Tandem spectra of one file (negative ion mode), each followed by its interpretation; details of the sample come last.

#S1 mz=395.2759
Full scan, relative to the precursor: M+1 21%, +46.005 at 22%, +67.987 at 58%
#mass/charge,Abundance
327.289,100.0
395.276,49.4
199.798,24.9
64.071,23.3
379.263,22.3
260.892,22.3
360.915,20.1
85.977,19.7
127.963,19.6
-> Candidate ion formulas, none certain: C23H39O5- (score 0.17, explains 23%). Retention 2.7 min. Collision energy 35.

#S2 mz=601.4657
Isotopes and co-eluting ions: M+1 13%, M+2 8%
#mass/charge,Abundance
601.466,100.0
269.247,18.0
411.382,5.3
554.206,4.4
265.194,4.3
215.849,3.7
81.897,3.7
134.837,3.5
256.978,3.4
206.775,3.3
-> Candidate ion formulas, none certain: C34H65O8- (score 0.56, explains 43%). If right, neutral C34H66O8, [M-H]-. Under C34H65O8-: assigned ions: 411.382 C26H51O3-, 269.247 C17H33O2-, 265.194 C20H25-. Retention 3.1 min. Collision energy 35.

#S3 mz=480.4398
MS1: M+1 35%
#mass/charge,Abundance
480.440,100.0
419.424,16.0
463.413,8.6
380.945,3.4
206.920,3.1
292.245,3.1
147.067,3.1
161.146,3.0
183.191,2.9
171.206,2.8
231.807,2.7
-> Candidate ion formulas, none certain: C30H58NO3- (score 0.89, explains 42%). If right, neutral C30H59NO3, [M-H]-. Under C30H58NO3-: assigned ions: 463.413 C30H55O3-, 419.424 C29H55O-. Losses from the precursor: NH3 to 463.413. Retention 3.5 min. Collision energy 35.

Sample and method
Source: Homo sapiens
Mass spectrometer: Obitrap ID-X Tribrid
Run details: method: HILIC, negative ESI, metabolomics; decomposition stage: Skeletonised; time: 834 days post-mortem; material: tibial bone; clinical group: deceased body donor
Project: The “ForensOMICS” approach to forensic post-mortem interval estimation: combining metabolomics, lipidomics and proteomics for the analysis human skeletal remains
